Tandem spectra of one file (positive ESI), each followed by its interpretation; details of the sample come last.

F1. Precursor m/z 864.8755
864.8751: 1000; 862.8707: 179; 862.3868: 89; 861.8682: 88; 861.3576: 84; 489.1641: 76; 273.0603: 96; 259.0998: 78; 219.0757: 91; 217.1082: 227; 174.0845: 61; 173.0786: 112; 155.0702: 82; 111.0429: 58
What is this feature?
Ion formula probably C52H110N7O2+. This ion alone may not settle the call. RT = 7.5 min

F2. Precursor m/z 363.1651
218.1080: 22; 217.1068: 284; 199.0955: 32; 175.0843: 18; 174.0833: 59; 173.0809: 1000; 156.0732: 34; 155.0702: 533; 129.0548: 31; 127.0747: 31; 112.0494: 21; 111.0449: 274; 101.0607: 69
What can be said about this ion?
Tentatively O=C(O)CCCCC(=O)OCCOCCOC(=O)CCCCC(=O)O or a related isomer (C16H26O9, [M+H]+). Likely class: Carboxylic acids and derivatives. RT = 4.6 min.
Possible structures for C16H26O9 [M+H]+ (probability): O=C(O)CCCCC(=O)OCCOCCOC(=O)CCCCC(=O)O (35%) | not listed (65%)
Peak formulas, by exact mass: 101.0607 = C5H9O2+ | 111.0449 = C6H7O2+ | 155.0702 = C8H11O3+ | 173.0809 = C8H13O4+ (C8H14O5 lost) | 217.1068 = C10H17O5+ (C6H10O4 lost)

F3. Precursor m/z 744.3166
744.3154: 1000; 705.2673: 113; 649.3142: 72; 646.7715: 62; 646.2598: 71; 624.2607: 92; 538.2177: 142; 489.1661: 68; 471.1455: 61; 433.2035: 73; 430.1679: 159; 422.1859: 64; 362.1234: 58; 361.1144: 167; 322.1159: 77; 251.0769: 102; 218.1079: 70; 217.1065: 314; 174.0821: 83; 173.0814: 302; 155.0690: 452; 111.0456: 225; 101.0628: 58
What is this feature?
Candidate ion formulas, none certain: C45H46NO9+ (92% of fragment height). Fragments with one fitting formula: 111.0456 C6H7O2+. RT = 7.5 min

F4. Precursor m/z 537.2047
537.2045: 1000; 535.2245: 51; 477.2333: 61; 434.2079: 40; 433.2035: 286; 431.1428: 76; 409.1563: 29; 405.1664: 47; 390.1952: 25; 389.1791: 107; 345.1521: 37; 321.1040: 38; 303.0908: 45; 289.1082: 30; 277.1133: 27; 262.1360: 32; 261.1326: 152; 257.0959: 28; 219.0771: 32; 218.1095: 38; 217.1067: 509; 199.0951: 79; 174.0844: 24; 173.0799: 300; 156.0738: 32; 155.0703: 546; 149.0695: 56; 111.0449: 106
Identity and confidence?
Candidate ion formulas, none certain: C20H33N4O13+ (90% of fragment height). RT = 5.0 min

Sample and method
Species named by the depositors: Homo sapiens
MS platform: maXis
Sample: material: child mattress dust; health: no asthma
Data set: Mattress Dust
Tags: asthma
